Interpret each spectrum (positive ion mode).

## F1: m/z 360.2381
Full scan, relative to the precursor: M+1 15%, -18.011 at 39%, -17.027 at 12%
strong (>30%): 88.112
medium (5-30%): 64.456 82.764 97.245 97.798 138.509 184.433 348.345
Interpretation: Best ion formula, uncertain: C18H34NO6+. A better scan would help confirm this. Much of the strong signal is not assigned to this ion. RT 19.0 min. Collision energy 30.

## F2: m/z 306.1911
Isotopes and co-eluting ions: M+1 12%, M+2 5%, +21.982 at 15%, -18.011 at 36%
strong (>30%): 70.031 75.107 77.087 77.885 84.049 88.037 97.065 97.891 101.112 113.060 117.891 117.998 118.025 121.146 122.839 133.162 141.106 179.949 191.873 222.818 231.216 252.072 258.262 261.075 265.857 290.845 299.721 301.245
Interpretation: Best ion formula, uncertain: C14H28NO6+. A better scan would help confirm this. Much of the strong signal is not assigned to this ion. RT 19.0 min. Collision energy 30.

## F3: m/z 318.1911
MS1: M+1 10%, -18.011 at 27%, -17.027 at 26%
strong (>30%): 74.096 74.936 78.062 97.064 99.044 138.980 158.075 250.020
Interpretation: Best ion formula, uncertain: C15H28NO6+. A better scan would help confirm this. Much of the strong signal is not assigned to this ion. RT 19.0 min. Collision energy 30.

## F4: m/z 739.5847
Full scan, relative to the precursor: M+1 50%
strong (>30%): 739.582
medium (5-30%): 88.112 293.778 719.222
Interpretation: Composition C45H80NaO6+; not identified further. Another ion of the same compound would help confirm this. RT 19.0 min. Collision energy 30.

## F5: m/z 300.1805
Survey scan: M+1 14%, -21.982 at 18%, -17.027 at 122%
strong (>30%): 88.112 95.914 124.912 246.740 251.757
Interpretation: Best ion formula, uncertain: C15H26NO5+. Much of the strong signal is not assigned to this ion. RT 19.0 min. Collision energy 30.

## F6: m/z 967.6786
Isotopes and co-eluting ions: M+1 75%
strong (>30%): 665.454 967.676 [precursor]
medium (5-30%): 282.279
weak (<5%): 117.070 [C9H9+] 142.950 145.101 [C11H13+] 201.968 258.057 630.831 643.464 665.320 666.455 861.333
Interpretation: Best ion formula, uncertain: C63H92NaO6+. RT 19.0 min. Collision energy 30.

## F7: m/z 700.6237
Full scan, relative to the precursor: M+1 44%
strong (>30%): 81.070 [C6H9+] 93.070 [C7H9+] 95.085 [C7H11+] 97.101 [C7H13+] 109.101 [C8H13+] 133.101 [C10H13+] 135.117 [C10H15+] 159.117 [C12H15+] 161.132 [C12H17+] 201.164 [C15H21+] 267.209 [C20H27+] 285.221 [C20H29O+]
medium (5-30%): 83.085 [C6H11+] 91.054 [C7H7+] 107.085 [C8H11+] 121.100 [C9H13+] 123.116 [C9H15+] 131.085 [C10H11+] 131.871 142.062 145.101 [C11H13+] 147.117 [C11H15+] 161.095 [C11H13O+] 177.127 [C12H17O+] 185.133 187.148 [C14H19+] 514.872 685.738
Interpretation: Likely formula C45H78O4 ([M+NH4]+, ion C45H82NO4+). RT 19.0 min. Collision energy 30.

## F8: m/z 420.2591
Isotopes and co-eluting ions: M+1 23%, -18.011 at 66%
strong (>30%): 65.462 80.425 88.112 [C5H14N+] 96.094
Interpretation: Best ion formula, uncertain: C20H38NO8+. A better scan would help confirm this. RT 19.0 min. Collision energy 30.

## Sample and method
Acquired on: Thermo Orbitrap ID-X Tribrid
Study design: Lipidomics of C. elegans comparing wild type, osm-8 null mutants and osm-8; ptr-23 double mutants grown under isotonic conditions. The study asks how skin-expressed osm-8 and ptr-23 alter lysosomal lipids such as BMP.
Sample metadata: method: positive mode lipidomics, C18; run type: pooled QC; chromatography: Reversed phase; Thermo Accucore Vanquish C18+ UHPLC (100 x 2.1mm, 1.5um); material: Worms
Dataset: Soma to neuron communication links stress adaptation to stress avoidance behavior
